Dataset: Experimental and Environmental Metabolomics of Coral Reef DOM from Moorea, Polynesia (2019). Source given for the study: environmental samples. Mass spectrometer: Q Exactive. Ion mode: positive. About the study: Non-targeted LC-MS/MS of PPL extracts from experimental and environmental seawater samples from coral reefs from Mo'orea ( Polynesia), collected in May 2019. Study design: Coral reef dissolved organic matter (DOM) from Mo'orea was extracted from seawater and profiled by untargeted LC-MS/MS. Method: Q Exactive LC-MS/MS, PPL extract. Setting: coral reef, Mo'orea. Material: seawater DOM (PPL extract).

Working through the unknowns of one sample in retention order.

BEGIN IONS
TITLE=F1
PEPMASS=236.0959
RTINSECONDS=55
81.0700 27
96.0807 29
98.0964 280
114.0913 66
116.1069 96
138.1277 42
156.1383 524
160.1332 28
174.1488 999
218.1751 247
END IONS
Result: Precursor loses SO3 to 156.1383. Low-mass fragments fit 156.1383 C9H18NO+, 116.1069 C6H14NO+, 114.0913 C6H12NO+, 98.0964 C6H12N+.

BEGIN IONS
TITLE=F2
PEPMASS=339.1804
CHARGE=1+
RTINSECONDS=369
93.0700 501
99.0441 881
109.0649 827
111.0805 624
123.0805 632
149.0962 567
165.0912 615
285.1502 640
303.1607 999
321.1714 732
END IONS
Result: The ion is C18H27O6+. Confidence 0.99.

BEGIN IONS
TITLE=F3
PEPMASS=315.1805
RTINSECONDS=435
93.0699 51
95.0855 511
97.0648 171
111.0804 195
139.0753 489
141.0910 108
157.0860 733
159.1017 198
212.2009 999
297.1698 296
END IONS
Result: C16H27O6+; most likely C16H26O6 as [M+H]+. No structure assigned. Confidence 0.95.

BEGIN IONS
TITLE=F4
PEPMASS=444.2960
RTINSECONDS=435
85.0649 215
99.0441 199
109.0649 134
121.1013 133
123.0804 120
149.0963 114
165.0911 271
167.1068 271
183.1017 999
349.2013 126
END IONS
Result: C23H42NO7+; most likely C23H38O7 as [M+NH4]+. No structure assigned. Confidence 0.90.

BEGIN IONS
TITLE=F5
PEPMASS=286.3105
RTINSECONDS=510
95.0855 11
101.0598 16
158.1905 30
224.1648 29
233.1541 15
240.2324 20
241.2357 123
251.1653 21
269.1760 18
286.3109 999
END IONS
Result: Best ion formula, uncertain: C18H40NO+. The call may need more than this one scan.
